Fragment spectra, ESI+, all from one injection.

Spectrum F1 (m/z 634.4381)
(191.1283 | 757) <C9H19O4+>; (177.1127 | 485) <C8H17O4+>; (147.1020 | 1763) <C7H15O3+>; (133.0863 | 4509) <C6H13O3+>; (131.0706 | 461) <C6H11O3+>; (103.0755 | 1743) <C5H11O2+>; (101.0599 | 1061) <C5H9O2+>; (89.0598 | 9999) <C4H9O2+>; (87.0441 | 1352) <C4H7O2+>; (59.0496 | 2788) <C3H7O+>
Annotation: C29H64NO13+; most likely C29H60O13 as [M+NH4]+. No structure assigned. Likely class: Organooxygen compounds. Retention 204 s.
Structure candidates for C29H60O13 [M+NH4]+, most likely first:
CCCCOCCOCCOCCOCCOCCOCCOCCOCCOCCOCCOCCOCCOC, p=0.14
something else, p=0.86

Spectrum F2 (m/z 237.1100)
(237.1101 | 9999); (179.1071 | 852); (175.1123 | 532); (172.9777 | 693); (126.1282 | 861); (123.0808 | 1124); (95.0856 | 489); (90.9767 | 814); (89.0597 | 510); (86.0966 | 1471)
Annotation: Fragments with one fitting formula: 123.0808 C8H11O+, 95.0856 C7H11+, 89.0597 C4H9O2+, 86.0966 C5H12N+. Possible markers: 89.0597 (polyethylene glycol unit), 86.0966 (leucine or isoleucine immonium). No formula scored well. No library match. Retention 197 s.

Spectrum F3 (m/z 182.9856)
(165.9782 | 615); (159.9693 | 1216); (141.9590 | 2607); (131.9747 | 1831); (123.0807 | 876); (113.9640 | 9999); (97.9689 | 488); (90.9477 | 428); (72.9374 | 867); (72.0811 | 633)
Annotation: Likely inorganic or metal-containing ion. Retention 212 s.

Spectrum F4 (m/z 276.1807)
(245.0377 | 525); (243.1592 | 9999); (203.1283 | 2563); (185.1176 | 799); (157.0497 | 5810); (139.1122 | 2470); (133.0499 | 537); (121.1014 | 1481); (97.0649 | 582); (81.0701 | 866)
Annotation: Tentative composition C13H26NO5+. Retention 217 s.

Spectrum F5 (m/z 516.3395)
(269.1364 | 1588); (161.0810 | 1308) <C7H13O4+>; (133.0862 | 731) <C6H13O3+>; (117.0549 | 3964) <C5H9O3+>; (103.0756 | 894) <C5H11O2+>; (103.0391 | 9999) <C4H7O3+>; (91.8886 | 988); (89.0598 | 2866) <C4H9O2+>; (87.0442 | 3955) <C4H7O2+>; (59.0496 | 5615) <C3H7O+>
Annotation: C23H50NO11+; most likely C23H46O11 as [M+NH4]+. No structure assigned. Retention 201 s.
Structure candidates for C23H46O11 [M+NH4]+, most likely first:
COCCOCCOCCOCCOCCOCCOCCOCCOCC(=O)OC(C)(C)C, p=0.33
CCCCOCCOCCOCCOCCOCCOCCOCCOCCOCC(=O)OC, p=0.13
something else, p=0.54

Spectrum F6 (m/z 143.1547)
(143.1547 | 1875) <precursor>; (121.9665 | 1210); (120.0239 | 2531); (114.1154 | 9999); (100.1122 | 6098) <C6H14N+ loss of C2H5N>; (99.0442 | 1202); (98.0966 | 1069) <C6H12N+ loss of C2H7N>; (84.9599 | 2988); (79.0181 | 1394); (72.0811 | 2771) <C4H10N+ loss of C4H9N>
Annotation: C8H19N2+; most likely C8H18N2 as [M+H]+. No structure assigned. Retention 210 s.

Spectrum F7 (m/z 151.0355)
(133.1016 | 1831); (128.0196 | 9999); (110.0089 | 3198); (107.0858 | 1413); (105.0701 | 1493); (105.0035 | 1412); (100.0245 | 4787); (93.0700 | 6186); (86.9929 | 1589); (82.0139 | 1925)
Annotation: Reads as magnesium adduct ion (MgC5H7N2O2+). Retention 204 s.

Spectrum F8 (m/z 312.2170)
(312.2168 | 2656) <precursor>; (113.0963 | 1016) <C7H13O+>; (107.0857 | 926) <C8H11+>; (95.0857 | 1409) <C7H11+>; (91.8882 | 1472); (86.0318 | 732); (85.1013 | 871) <C6H13+>; (85.0285 | 9999) <C4H5O2+>; (81.0701 | 1169) <C6H9+>; (60.0813 | 997) <C3H10N+>
Annotation: Tentative composition C17H30NO4+. Retention 221 s.

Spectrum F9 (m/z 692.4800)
(191.1283 | 804) <C9H19O4+>; (161.1176 | 451) <C8H17O3+>; (147.1019 | 2345) <C7H15O3+>; (133.0863 | 4314) <C6H13O3+>; (117.0549 | 454) <C5H9O3+>; (103.0755 | 2282) <C5H11O2+>; (101.0599 | 1284) <C5H9O2+>; (89.0598 | 9999) <C4H9O2+>; (87.0442 | 1318) <C4H7O2+>; (59.0496 | 5126) <C3H7O+>
Annotation: Tentative composition C32H70NO14+. Likely class: Organooxygen compounds. Retention 214 s.
Structure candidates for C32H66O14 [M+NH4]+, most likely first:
CC(CO)OCC(C)OCC(C)OCC(C)OCC(C)OCC(C)OCCOCCOCCOCCOCCOCCOCCO (in silico), p=0.10
something else, p=0.90

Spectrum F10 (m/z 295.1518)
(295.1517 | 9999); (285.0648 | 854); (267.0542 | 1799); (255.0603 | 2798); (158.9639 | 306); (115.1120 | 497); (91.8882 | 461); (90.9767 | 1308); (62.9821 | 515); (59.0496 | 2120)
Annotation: Tentative composition C14H24NaO5+. This ion alone may not settle the call. Retention 213 s.

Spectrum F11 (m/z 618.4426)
(205.1440 | 694) <C10H21O4+>; (161.1173 | 1224) <C8H17O3+>; (147.1019 | 2854) <C7H15O3+>; (133.0863 | 1145) <C6H13O3+>; (117.0914 | 666) <C6H13O2+>; (103.0755 | 4624) <C5H11O2+>; (101.0598 | 1539) <C5H9O2+>; (89.0598 | 5454) <C4H9O2+>; (87.0442 | 649) <C4H7O2+>; (59.0496 | 9999) <C3H7O+>
Annotation: C29H64NO12+; most likely C29H60O12 as [M+NH4]+. No structure assigned. Likely class: Organooxygen compounds. Retention 221 s.
Structure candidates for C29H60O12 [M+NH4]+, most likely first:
CCCCCCOCCOCCOCCOCCOCCOCCOCCOCCOCCOCCOCCOC, p=0.44
something else, p=0.56

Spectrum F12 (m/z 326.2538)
(309.2272 | 3947) <C15H33O6+ loss of NH3>; (291.1961 | 9999); (159.1376 | 4702) <C9H19O2+>; (149.0964 | 3803) <C10H13O+>; (133.0862 | 4306) <C6H13O3+>; (123.0806 | 5278) <C8H11O+>; (101.0961 | 5156) <C6H13O+>; (89.0598 | 4011) <C4H9O2+>; (87.0805 | 3139) <C5H11O+>; (55.0548 | 3117) <C4H7+>
Annotation: C15H36NO6+; most likely C15H32O6 as [M+NH4]+. No structure assigned. Likely class: Organooxygen compounds. Retention 210 s.
Structure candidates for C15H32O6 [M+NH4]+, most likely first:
CCCCOCCOCCCOCCOCCOCCO (in silico), p=0.12
something else, p=0.88

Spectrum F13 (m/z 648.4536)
(191.1281 | 1037) <C9H19O4+>; (147.1018 | 2700) <C7H15O3+>; (133.0863 | 4887) <C6H13O3+>; (131.0706 | 435) <C6H11O3+>; (117.0548 | 984) <C5H9O3+>; (103.0755 | 3283) <C5H11O2+>; (101.0598 | 1463) <C5H9O2+>; (89.0598 | 9999) <C4H9O2+>; (87.0441 | 1561) <C4H7O2+>; (59.0496 | 5595) <C3H7O+>
Annotation: C30H66NO13+; most likely C30H62O13 as [M+NH4]+. No structure assigned. Likely class: Organooxygen compounds. Retention 213 s.

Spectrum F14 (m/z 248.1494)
(125.0907 | 1881); (124.0874 | 9999); (123.0807 | 2741) <C8H11O+>; (111.0443 | 1889) <C6H7O2+>; (109.1014 | 3396) <C8H13+>; (101.0598 | 3293) <C5H9O2+>; (99.0441 | 1474) <C5H7O2+>; (71.0495 | 1737) <C4H7O+>; (59.0497 | 2959) <C3H7O+>; (57.0340 | 2359) <C3H5O+>
Annotation: Tentative composition C11H22NO5+. This scan alone may not settle the call. Retention 216 s.

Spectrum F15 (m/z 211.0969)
(211.0969 | 597) <precursor>; (195.1386 | 424); (194.0898 | 1352); (193.0865 | 9550) <C11H13O3+ loss of H2O>; (166.0945 | 1227); (165.0912 | 9906) <C10H13O2+ loss of CH2O2>; (152.0790 | 1023); (151.1121 | 507); (151.0756 | 9999) <C9H11O2+ loss of C2H4O2>; (137.0963 | 456) <C9H13O+ loss of C2H2O3>
Annotation: Tentatively 3-(3,5-dimethoxyphenyl)propanoic acid, COc1cc(CCC(=O)O)cc(OC)c1 or a related isomer (C11H14O4, [M+H]+). Likely class: Phenylpropanoic acids. Retention 215 s.
Structure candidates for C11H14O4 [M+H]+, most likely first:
3-(3,5-dimethoxyphenyl)propanoic acid, COc1cc(CCC(=O)O)cc(OC)c1, p=0.38
something else, p=0.62

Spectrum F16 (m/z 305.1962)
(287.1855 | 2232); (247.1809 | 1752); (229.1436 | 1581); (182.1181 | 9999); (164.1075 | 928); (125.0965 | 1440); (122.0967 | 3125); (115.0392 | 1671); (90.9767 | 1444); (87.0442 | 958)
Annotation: Composition C15H29O6+; not identified further. This scan alone may not settle the call. Some main peaks are unassigned, so the spectrum may be mixed. Retention 218 s.

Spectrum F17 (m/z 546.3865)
(205.1440 | 566) <C10H21O4+>; (191.1283 | 1267) <C9H19O4+>; (147.1019 | 3659) <C7H15O3+>; (133.0863 | 3008) <C6H13O3+>; (117.0549 | 693) <C5H9O3+>; (103.0755 | 4209) <C5H11O2+>; (101.0599 | 1516) <C5H9O2+>; (89.0598 | 9999) <C4H9O2+>; (87.0442 | 1299) <C4H7O2+>; (59.0496 | 6274) <C3H7O+>
Annotation: Tentative composition C25H56NO11+. Retention 199 s.
Structure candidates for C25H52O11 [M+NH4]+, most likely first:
CCCCOCCOCCOCCOCCOCCOCCOCCOCCOCCOCCOC, p=0.24
something else, p=0.76

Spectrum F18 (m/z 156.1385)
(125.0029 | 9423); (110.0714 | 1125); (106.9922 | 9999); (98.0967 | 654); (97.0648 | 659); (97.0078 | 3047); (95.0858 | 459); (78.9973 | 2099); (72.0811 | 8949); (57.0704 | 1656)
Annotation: C9H18NO+; most likely C9H17NO as [M+H]+. No structure assigned. Some main peaks are unassigned, so the spectrum may be mixed. Retention 190 s.

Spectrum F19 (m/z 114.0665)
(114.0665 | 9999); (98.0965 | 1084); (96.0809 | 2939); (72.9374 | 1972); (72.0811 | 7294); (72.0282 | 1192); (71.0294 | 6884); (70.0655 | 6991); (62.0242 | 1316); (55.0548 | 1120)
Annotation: Tentative composition C4H8N3O+. This scan alone may not settle the call. Retention 218 s.

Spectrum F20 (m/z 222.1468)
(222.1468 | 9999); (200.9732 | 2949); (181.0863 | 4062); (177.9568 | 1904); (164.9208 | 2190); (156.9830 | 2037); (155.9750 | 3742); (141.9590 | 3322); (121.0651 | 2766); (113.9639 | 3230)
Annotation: Likely inorganic or metal-containing ion. This scan alone may not settle the call. Retention 205 s.

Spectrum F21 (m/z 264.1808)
(230.1469 | 1571); (229.1436 | 9999) <C12H21O4+ loss of H2O + NH3>; (189.1125 | 3049) <C9H17O4+ loss of C3H9NO>; (171.1017 | 1756) <C9H15O3+ loss of C3H11NO2>; (143.0706 | 646) <C7H11O3+>; (125.0964 | 3703) <C8H13O+>; (107.0857 | 601) <C8H11+>; (97.1013 | 2573) <C7H13+>; (83.0857 | 623) <C6H11+>; (55.0547 | 452) <C4H7+>
Annotation: Tentatively 9-(3-hydroxypropoxy)-9-oxononanoic acid, O=C(O)CCCCCCCC(=O)OCCCO or a related isomer (C12H22O5, [M+NH4]+). Retention 199 s.
Structure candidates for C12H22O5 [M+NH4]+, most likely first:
9-(3-hydroxypropoxy)-9-oxononanoic acid, O=C(O)CCCCCCCC(=O)OCCCO, p=0.31
9-(2-hydroxypropoxy)-9-oxononanoic acid, CC(O)COC(=O)CCCCCCCC(=O)O, p=0.19
something else, p=0.50

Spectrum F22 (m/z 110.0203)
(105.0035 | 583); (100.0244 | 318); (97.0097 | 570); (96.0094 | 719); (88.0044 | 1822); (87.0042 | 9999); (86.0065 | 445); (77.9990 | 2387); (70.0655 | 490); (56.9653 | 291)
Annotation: Reads as magnesium adduct ion (MgC2H4N3O+). Retention 201 s.

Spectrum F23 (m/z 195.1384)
(195.1389 | 4180) <precursor>; (177.1278 | 3653) <C12H17O+ loss of H2O>; (172.9780 | 3663); (149.9619 | 2992); (138.0667 | 4015); (137.0965 | 9999) <C9H13O+ loss of C3H6O>; (131.9513 | 4324); (121.1014 | 7215) <C9H13+ loss of C3H6O2>; (119.0859 | 2759) <C9H11+ loss of C3H8O2>; (113.9639 | 4246)
Annotation: C12H19O2+; most likely C12H18O2 as [M+H]+. No structure assigned. Retention 215 s.

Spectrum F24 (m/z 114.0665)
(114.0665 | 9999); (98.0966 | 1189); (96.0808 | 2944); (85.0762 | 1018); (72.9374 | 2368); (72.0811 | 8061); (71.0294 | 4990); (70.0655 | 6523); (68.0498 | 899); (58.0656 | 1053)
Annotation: C4H8N3O+; most likely C4H7N3O as [M+H]+. No structure assigned. Retention 194 s.

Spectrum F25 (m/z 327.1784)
(327.1781 | 9999) <precursor>; (291.1959 | 959); (159.1380 | 837) <C9H19O2+>; (149.0963 | 780) <C10H13O+>; (145.1226 | 540) <C8H17O2+>; (133.0862 | 790) <C6H13O3+>; (101.0962 | 1589) <C6H13O+>; (89.0598 | 1471) <C4H9O2+>; (57.0704 | 791) <C4H9+>; (55.0548 | 675) <C4H7+>
Annotation: Tentative composition C15H28NaO6+. This scan alone may not settle the call. Retention 209 s.

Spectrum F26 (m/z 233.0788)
(233.0788 | 9999) <precursor>; (164.9211 | 1654); (157.0864 | 874) <C8H13O3+ loss of C3HNaO>; (151.0759 | 3120) <C9H11O2+ loss of C2H3NaO2>; (123.0806 | 2907) <C8H11O+>; (101.0600 | 1324) <C5H9O2+>; (99.0442 | 3054) <C5H7O2+>; (97.0650 | 5854) <C6H9O+>; (95.0859 | 1150) <C7H11+>; (91.8879 | 997)
Annotation: C11H14NaO4+; most likely C11H14O4 as [M+Na]+. No structure assigned. This scan alone may not settle the call. Retention 191 s.

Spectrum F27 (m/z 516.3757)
(161.1175 | 1306) <C8H17O3+>; (147.1019 | 2986) <C7H15O3+>; (133.0863 | 1500) <C6H13O3+>; (131.0708 | 821) <C6H11O3+>; (117.0912 | 646) <C6H13O2+>; (117.0549 | 1080) <C5H9O3+>; (103.0755 | 5595) <C5H11O2+>; (101.0599 | 1656) <C5H9O2+>; (89.0598 | 5649) <C4H9O2+>; (59.0496 | 9999) <C3H7O+>
Annotation: Tentative composition C24H54NO10+. This scan alone may not settle the call. Retention 208 s.

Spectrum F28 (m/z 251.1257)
(251.1257 | 9999) <precursor>; (193.0856 | 666); (177.1281 | 613) <C12H17O+ loss of H3NaO3>; (137.0578 | 1214) <C6H10NaO2+>; (123.0807 | 665) <C8H11O+>; (123.0420 | 899) <C5H8NaO2+>; (121.0628 | 581) <C6H10NaO+>; (117.0548 | 638) <C5H9O3+>; (83.0858 | 640) <C6H11+>; (59.0496 | 939) <C3H7O+>
Annotation: Tentative composition C12H20NaO4+. This scan alone may not settle the call. Retention 219 s.

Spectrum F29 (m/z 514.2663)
(321.2068 | 1492) <C19H29O4+>; (304.1988 | 1720); (303.1957 | 9823) <C19H27O3+>; (285.1851 | 5082) <C19H25O2+>; (258.1935 | 1550); (257.1902 | 9999) <C18H25O+>; (239.1798 | 2722) <C18H23+>; (227.1434 | 1836) <C16H19O+>; (199.1486 | 1672) <C15H19+>; (141.0188 | 2099) <C6H5O4+>
Annotation: C25H40NO10+; most likely C25H36O10 as [M+NH4]+. No structure assigned. This scan alone may not settle the call. Retention 195 s.
Structure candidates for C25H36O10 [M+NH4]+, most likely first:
Atractyligenin 2-glucuronide, C=C1C2CCC3C4(C)CC(OC5OC(C(=O)O)C(O)C(O)C5O)CC(C(=O)O)C4CCC3(C2)C1O, p=0.19
something else, p=0.81

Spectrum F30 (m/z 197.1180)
(158.0030 | 3816); (151.1121 | 3364) <C10H15O+ loss of CH2O2>; (133.1016 | 9999) <C10H13+ loss of CH2O2 + H2O>; (125.0029 | 4135); (109.1014 | 4240) <C8H13+ loss of C3H4O3>; (107.0856 | 2309) <C8H11+ loss of C3H6O3>; (106.9922 | 4318); (105.0701 | 2636) <C8H9+ loss of C3H8O3>; (91.0543 | 3711) <C7H7+>; (67.0546 | 2534) <C5H7+>
Annotation: C11H17O3+; most likely C11H16O3 as [M+H]+. No structure assigned. This scan alone may not settle the call. Retention 197 s.

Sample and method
Source: Homo sapiens
Mass spectrometer: Q Exactive
Study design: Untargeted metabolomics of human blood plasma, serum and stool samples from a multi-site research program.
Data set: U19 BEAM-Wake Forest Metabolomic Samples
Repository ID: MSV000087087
